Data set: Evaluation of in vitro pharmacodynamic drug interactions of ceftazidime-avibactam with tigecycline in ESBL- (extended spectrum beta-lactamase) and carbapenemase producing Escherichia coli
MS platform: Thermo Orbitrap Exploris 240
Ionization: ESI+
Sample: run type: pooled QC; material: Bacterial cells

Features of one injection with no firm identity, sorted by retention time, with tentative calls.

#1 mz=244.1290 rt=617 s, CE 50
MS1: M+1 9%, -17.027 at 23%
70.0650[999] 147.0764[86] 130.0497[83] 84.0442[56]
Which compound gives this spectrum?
[M+H]+ of C10H17N3O4; probably Pro-Gln, NC(=O)CCC(NC(=O)C1CCCN1)C(=O)O or a near isomer.
Ranked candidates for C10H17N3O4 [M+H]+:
  Pro-Gln, NC(=O)CCC(NC(=O)C1CCCN1)C(=O)O (0.82)
  none of these (0.18)
Assigned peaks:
  70.0650 C4H8N+
  84.0442 C4H6NO+
  130.0497 C5H8NO3+
  147.0764 C5H11N2O3+ loss of C5H7NO

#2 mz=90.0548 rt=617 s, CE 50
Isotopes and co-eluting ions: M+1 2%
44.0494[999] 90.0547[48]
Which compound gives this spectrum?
Ion formula C3H8NO2+; adduct and structure open. A better scan would help confirm this.
Ranked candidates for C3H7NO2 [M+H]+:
  Alanine, CC(N)C(=O)O (0.31)
  none of these (0.69)
Assigned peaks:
  44.0494 C2H6N+ loss of CH2O2
  90.0547 C3H8NO2+ precursor

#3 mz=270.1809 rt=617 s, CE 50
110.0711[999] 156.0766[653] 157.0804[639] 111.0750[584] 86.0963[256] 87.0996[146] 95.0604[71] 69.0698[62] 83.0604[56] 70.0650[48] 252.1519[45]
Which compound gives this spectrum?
Ion formula C13H24N3O3+; adduct and structure open. A better scan would help confirm this. The spectrum may be mixed.
Assigned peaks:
  69.0698 C5H9+
  70.0650 C4H8N+
  83.0604 C4H7N2+
  86.0963 C5H12N+
  95.0604 C5H7N2+
  110.0711 C5H8N3+
  156.0766 C6H10N3O2+

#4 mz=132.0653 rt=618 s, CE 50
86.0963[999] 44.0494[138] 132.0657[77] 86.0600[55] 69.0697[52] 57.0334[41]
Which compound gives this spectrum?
Ion formula C5H10NO3+; adduct and structure open. Some main peaks are unassigned, so the spectrum may be mixed. The spectrum may be mixed.

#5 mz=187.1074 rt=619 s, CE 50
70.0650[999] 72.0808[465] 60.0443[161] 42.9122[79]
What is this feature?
Tentatively Alanyl-proline, CC(N)C(=O)N1CCCC1C(=O)O or a related isomer (C8H14N2O3, [M+H]+). Class: Carboxylic acids and derivatives.
Ranked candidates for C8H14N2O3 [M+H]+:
  Alanyl-proline, CC(N)C(=O)N1CCCC1C(=O)O (0.60)
  none of these (0.40)
Assigned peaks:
  60.0443 C2H6NO+
  70.0650 C4H8N+
  72.0808 C4H10N+

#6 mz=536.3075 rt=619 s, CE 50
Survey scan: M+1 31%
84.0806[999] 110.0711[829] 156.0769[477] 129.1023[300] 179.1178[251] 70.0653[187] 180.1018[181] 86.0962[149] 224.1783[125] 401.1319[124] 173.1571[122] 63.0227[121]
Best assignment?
C26H42N5O7+; most likely C26H41N5O7 as [M+H]+. No structure assigned. A better scan would help confirm this.
Ranked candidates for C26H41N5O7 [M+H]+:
  CCC(C)C(N)C(=O)NC(CCC(=O)O)C(=O)NC(CCCCN)C(=O)NC(Cc1ccccc1)C(=O)O (in silico) (0.18)
  none of these (0.82)
Assigned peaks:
  63.0227 C5H3+
  70.0653 C4H8N+
  84.0806 C5H10N+
  86.0962 C5H12N+
  110.0711 C5H8N3+
  129.1023 C6H13N2O+
  156.0769 C6H10N3O2+
  179.1178 C10H15N2O+
  180.1018 C10H14NO2+

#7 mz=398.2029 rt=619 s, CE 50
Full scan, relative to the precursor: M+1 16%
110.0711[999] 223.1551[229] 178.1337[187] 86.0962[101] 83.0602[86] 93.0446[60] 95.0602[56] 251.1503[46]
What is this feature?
Tentatively CCC(C)C(NC(=O)C(N)Cc1cnc[nH]1)C(=O)NC(CCC(=O)O)C(=O)O or a related isomer (C17H27N5O6, [M+H]+).
Ranked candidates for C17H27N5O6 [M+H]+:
  CCC(C)C(NC(=O)C(N)Cc1cnc[nH]1)C(=O)NC(CCC(=O)O)C(=O)O (0.40)
  CC(C)CC(NC(=O)C(N)Cc1cnc[nH]1)C(=O)NC(CCC(=O)O)C(=O)O (0.08)
  none of these (0.52)
Assigned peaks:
  83.0602 C4H7N2+
  86.0962 C5H12N+
  93.0446 C5H5N2+
  95.0602 C5H7N2+
  110.0711 C5H8N3+
  178.1337 C10H16N3+
  223.1551 C11H19N4O+
  251.1503 C12H19N4O2+

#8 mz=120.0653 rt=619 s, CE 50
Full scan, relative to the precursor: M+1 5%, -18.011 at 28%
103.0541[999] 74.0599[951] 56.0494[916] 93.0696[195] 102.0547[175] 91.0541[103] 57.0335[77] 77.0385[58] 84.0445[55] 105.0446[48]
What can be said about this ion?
Ion formula C4H10NO3+; adduct and structure open. Class: Carboxylic acids and derivatives.
Assigned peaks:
  56.0494 C3H6N+ loss of CH2O2 + H2O
  57.0335 C3H5O+ loss of CH5NO2
  74.0599 C3H8NO+ loss of CH2O2
  84.0445 C4H6NO+ loss of 2 H2O
  102.0547 C4H8NO2+ loss of H2O

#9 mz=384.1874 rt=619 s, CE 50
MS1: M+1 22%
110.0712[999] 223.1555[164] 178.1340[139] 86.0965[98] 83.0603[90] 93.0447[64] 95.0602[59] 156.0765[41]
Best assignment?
Tentatively CC(C)CC(NC(=O)C(N)Cc1cnc[nH]1)C(=O)NC(CC(=O)O)C(=O)O or a related isomer (C16H25N5O6, [M+H]+).
Ranked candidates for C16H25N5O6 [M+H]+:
  CC(C)CC(NC(=O)C(N)Cc1cnc[nH]1)C(=O)NC(CC(=O)O)C(=O)O (0.11)
  CCC(C)C(NC(=O)C(N)Cc1cnc[nH]1)C(=O)NC(CC(=O)O)C(=O)O (0.06)
  none of these (0.83)
Assigned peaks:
  83.0603 C4H7N2+
  86.0965 C5H12N+
  93.0447 C5H5N2+
  95.0602 C5H7N2+
  110.0712 C5H8N3+
  156.0765 C6H10N3O2+
  178.1340 C10H16N3+
  223.1555 C11H19N4O+

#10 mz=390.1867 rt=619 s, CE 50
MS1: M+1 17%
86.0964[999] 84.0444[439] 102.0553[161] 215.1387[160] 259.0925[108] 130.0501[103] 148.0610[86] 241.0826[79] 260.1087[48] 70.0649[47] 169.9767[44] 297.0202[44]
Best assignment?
Tentatively Leu-Glu-Glu, CC(C)CC(N)C(=O)NC(CCC(=O)O)C(=O)NC(CCC(=O)O)C(=O)O or a related isomer (C16H27N3O8, [M+H]+).
Ranked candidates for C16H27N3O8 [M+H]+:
  Leu-Glu-Glu, CC(C)CC(N)C(=O)NC(CCC(=O)O)C(=O)NC(CCC(=O)O)C(=O)O (0.40)
  Ile-Glu-Glu, CCC(C)C(N)C(=O)NC(CCC(=O)O)C(=O)NC(CCC(=O)O)C(=O)O (0.06)
  none of these (0.54)
Assigned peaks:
  70.0649 C4H8N+
  84.0444 C4H6NO+
  86.0964 C5H12N+
  102.0553 C4H8NO2+
  130.0501 C5H8NO3+
  148.0610 C5H10NO4+
  215.1387 C10H19N2O3+
  241.0826 C10H13N2O5+
  259.0925 C10H15N2O6+
  260.1087 C6H18N3O8+

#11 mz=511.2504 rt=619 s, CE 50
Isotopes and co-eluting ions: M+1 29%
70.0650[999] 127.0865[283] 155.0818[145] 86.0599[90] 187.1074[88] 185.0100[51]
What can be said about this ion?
Tentatively CC(NC(=O)C1CCCN1C(=O)CNC(=O)C1CC(O)CN1C(=O)C1CCCN1C(=O)CN)C(=O)O or a related isomer (C22H34N6O8, [M+H]+).
Ranked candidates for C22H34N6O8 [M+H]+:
  CC(NC(=O)C1CCCN1C(=O)CNC(=O)C1CC(O)CN1C(=O)C1CCCN1C(=O)CN)C(=O)O (0.54)
  none of these (0.46)
Assigned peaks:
  70.0650 C4H8N+
  86.0599 C4H8NO+
  127.0865 C6H11N2O+
  155.0818 C7H11N2O2+
  187.1074 C8H15N2O3+

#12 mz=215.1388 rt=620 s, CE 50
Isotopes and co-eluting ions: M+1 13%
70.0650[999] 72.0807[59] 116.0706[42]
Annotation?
[M+H]+ of C10H18N2O3; probably H-Pro-Val-OH, CC(C)C(NC(=O)C1CCCN1)C(=O)O or a near isomer.
Ranked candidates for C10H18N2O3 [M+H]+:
  H-Pro-Val-OH, CC(C)C(NC(=O)C1CCCN1)C(=O)O (0.78)
  none of these (0.22)
Assigned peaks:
  70.0650 C4H8N+
  72.0807 C4H10N+
  116.0706 C5H10NO2+ loss of C5H9NO

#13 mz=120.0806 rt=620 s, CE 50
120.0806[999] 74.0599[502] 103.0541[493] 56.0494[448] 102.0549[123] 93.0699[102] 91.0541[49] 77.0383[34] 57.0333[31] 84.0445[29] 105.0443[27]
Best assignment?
Ion formula C8H10N+; adduct and structure open. The spectrum may be mixed.
Assigned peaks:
  56.0494 C3H6N+ loss of C5H4
  77.0383 C6H5+ loss of C2H5N
  91.0541 C7H7+ loss of CH3N
  93.0699 C7H9+ loss of HCN
  103.0541 C8H7+ loss of NH3
  120.0806 C8H10N+ precursor

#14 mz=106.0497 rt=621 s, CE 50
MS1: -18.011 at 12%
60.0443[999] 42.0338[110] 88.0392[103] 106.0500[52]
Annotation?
[M+H]+ of C3H7NO3, probably SERINE, NC(CO)C(=O)O. Class: Carboxylic acids and derivatives.
Ranked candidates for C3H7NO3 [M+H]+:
  SERINE, NC(CO)C(=O)O (0.72)
  none of these (0.28)
Assigned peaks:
  42.0338 C2H4N+ loss of CH2O2 + H2O
  60.0443 C2H6NO+ loss of CH2O2
  88.0392 C3H6NO2+ loss of H2O
  106.0500 C3H8NO3+ precursor

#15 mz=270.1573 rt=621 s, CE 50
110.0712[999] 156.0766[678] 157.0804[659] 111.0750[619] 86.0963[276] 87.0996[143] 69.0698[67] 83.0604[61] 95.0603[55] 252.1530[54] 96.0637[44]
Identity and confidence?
By mass alone: 156.0766 C6H10N3O2+, 110.0712 C5H8N3+, 95.0603 C5H7N2+, 86.0963 C5H12N+, 83.0604 C4H7N2+, 69.0698 C5H9+. Formula: undetermined. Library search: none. The spectrum may be mixed.

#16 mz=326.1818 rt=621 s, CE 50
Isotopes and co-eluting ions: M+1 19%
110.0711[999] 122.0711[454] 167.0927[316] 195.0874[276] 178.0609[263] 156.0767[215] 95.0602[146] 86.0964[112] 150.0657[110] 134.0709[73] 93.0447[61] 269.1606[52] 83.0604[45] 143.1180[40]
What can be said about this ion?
Tentatively CCC(C)C(NC(=O)C(Cc1cnc[nH]1)NC(=O)CN)C(=O)O or a related isomer (C14H23N5O4, [M+H]+). Class: Polypeptides.
Ranked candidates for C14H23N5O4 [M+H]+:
  CC(C)CC(NC(=O)C(Cc1cnc[nH]1)NC(=O)CN)C(=O)O (0.11)
  CCC(C)C(NC(=O)C(Cc1cnc[nH]1)NC(=O)CN)C(=O)O (0.07)
  none of these (0.82)
Assigned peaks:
  83.0604 C4H7N2+
  86.0964 C5H12N+
  93.0447 C5H5N2+
  95.0602 C5H7N2+
  110.0711 C5H8N3+
  122.0711 C6H8N3+
  134.0709 C7H8N3+
  143.1180 C7H15N2O+
  150.0657 C7H8N3O+
  156.0767 C6H10N3O2+
  167.0927 C7H11N4O+
  178.0609 C8H8N3O2+
  195.0874 C8H11N4O2+
  269.1606 C12H21N4O3+ loss of C2H3NO

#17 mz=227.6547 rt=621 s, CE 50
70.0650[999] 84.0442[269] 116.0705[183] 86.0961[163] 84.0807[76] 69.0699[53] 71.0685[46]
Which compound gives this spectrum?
Formula: undetermined. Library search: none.

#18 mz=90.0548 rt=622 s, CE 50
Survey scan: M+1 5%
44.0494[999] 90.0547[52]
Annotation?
C3H8NO2+; most likely C3H7NO2 as [M+H]+. No structure assigned. A better scan would help confirm this.
Ranked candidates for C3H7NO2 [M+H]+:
  Alanine, CC(N)C(=O)O (0.31)
  Sarcosine, CNCC(=O)O (0.03)
  beta-Alanine, NCCC(=O)O (0.03)
  none of these (0.63)
Assigned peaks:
  44.0494 C2H6N+ loss of CH2O2
  90.0547 C3H8NO2+ precursor

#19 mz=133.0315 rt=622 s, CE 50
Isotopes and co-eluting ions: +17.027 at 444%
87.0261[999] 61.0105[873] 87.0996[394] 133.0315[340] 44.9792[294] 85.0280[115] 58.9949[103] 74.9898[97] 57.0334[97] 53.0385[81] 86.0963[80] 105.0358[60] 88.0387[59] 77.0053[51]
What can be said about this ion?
C5H9O2S+; most likely C5H8O2S as [M+H]+. No structure assigned.
Ranked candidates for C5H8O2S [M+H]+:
  3-methylsulfanyloxolan-2-one, CSC1CCOC1=O (0.19)
  none of these (0.81)
Assigned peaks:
  44.9792 CHS+ loss of C4H8O2
  53.0385 C4H5+ loss of CH4O2S
  57.0334 C3H5O+ loss of C2H4OS
  58.9949 C2H3S+ loss of C3H6O2
  61.0105 C2H5S+ loss of C3H4O2
  74.9898 C2H3OS+ loss of C3H6O
  77.0053 C2H5OS+ loss of C3H4O
  85.0280 C4H5O2+ loss of CH4S
  87.0261 C4H7S+ loss of CH2O2
  105.0358 C4H9OS+ loss of CO
  133.0315 C5H9O2S+ precursor

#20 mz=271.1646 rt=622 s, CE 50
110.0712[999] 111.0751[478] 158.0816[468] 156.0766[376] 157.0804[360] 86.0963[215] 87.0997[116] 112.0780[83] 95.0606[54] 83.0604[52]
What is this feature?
By mass alone: 110.0712 C5H8N3+, 95.0606 C5H7N2+, 86.0963 C5H12N+, 83.0604 C4H7N2+. Formula: undetermined. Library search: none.

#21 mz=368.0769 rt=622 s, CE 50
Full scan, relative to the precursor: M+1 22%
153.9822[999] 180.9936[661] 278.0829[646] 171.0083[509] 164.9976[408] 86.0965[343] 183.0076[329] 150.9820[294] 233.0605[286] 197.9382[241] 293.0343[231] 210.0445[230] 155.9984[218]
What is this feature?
Losses from the precursor: C8H13NO5 to 164.9976. By mass alone: 86.0965 C5H12N+. Formula: undetermined. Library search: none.

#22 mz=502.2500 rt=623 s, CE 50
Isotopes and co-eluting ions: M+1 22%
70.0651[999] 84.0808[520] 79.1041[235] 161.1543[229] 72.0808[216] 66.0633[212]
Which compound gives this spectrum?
Ion formula C21H36N5O9+; adduct and structure open. A better scan would help confirm this.
Assigned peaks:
  70.0651 C4H8N+
  72.0808 C4H10N+
  84.0808 C5H10N+
  161.1543 C9H21O2+

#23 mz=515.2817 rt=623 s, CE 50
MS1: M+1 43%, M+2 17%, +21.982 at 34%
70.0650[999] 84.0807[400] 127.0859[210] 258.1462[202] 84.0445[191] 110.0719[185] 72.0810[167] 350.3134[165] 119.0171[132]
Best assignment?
By mass alone: 84.0807 C5H10N+, 84.0445 C4H6NO+, 72.0810 C4H10N+, 70.0650 C4H8N+. Formula: undetermined. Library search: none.

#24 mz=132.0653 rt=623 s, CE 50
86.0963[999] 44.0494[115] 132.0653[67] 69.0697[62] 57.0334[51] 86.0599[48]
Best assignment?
Ion formula C5H10NO3+; adduct and structure open. Some main peaks are unassigned, so the spectrum may be mixed. The spectrum may be mixed.

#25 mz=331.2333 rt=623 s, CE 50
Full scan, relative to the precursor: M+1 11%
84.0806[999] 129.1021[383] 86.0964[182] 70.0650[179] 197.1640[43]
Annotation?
Tentatively Lys-Leu-Ala, CC(C)CC(NC(=O)C(N)CCCCN)C(=O)NC(C)C(=O)O or a related isomer (C15H30N4O4, [M+H]+).
Ranked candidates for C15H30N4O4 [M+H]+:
  Lys-Ile-Ala, CCC(C)C(NC(=O)C(N)CCCCN)C(=O)NC(C)C(=O)O (0.18)
  Lys-Leu-Ala, CC(C)CC(NC(=O)C(N)CCCCN)C(=O)NC(C)C(=O)O (0.04)
  none of these (0.78)
Assigned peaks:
  70.0650 C4H8N+
  84.0806 C5H10N+
  86.0964 C5H12N+
  129.1021 C6H13N2O+
  197.1640 C11H21N2O+

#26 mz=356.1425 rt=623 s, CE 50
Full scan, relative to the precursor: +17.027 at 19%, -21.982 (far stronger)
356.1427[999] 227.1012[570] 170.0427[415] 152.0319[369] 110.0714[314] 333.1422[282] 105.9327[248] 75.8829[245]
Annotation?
Ion formula C13H23N3NaO7+; adduct and structure open. A better scan would help confirm this.

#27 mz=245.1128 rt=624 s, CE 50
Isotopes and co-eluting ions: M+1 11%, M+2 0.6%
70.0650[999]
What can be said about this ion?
C10H17N2O5+; most likely C10H16N2O5 as [M+H]+. No structure assigned. A better scan would help confirm this.
Ranked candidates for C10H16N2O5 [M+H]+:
  Prolylglutamic acid, O=C(O)CCC(NC(=O)C1CCCN1)C(=O)O (0.37)
  none of these (0.63)
Assigned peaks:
  70.0650 C4H8N+

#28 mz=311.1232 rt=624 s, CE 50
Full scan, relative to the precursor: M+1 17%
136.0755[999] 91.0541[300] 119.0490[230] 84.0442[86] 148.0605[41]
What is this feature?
[M+H]+ of C14H18N2O6; probably tyrosylglutamic acid, NC(Cc1ccc(O)cc1)C(=O)NC(CCC(=O)O)C(=O)O or a near isomer. Class: Carboxylic acids and derivatives.
Ranked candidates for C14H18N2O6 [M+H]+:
  tyrosylglutamic acid, NC(Cc1ccc(O)cc1)C(=O)NC(CCC(=O)O)C(=O)O (0.77)
  none of these (0.23)
Assigned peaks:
  84.0442 C4H6NO+
  91.0541 C7H7+
  119.0490 C8H7O+
  136.0755 C8H10NO+
  148.0605 C5H10NO4+

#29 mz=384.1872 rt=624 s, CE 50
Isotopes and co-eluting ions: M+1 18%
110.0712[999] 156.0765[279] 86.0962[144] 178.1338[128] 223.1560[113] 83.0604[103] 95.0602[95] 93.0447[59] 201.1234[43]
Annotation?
Tentatively CC(C)CC(NC(=O)C(N)Cc1cnc[nH]1)C(=O)NC(CC(=O)O)C(=O)O or a related isomer (C16H25N5O6, [M+H]+).
Ranked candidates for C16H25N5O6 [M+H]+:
  CC(C)CC(NC(=O)C(N)Cc1cnc[nH]1)C(=O)NC(CC(=O)O)C(=O)O (0.11)
  CCC(C)C(NC(=O)C(N)Cc1cnc[nH]1)C(=O)NC(CC(=O)O)C(=O)O (0.06)
  none of these (0.83)
Assigned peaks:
  83.0604 C4H7N2+
  86.0962 C5H12N+
  93.0447 C5H5N2+
  95.0602 C5H7N2+
  110.0712 C5H8N3+
  156.0765 C6H10N3O2+
  178.1338 C10H16N3+
  201.1234 C9H17N2O3+
  223.1560 C11H19N4O+
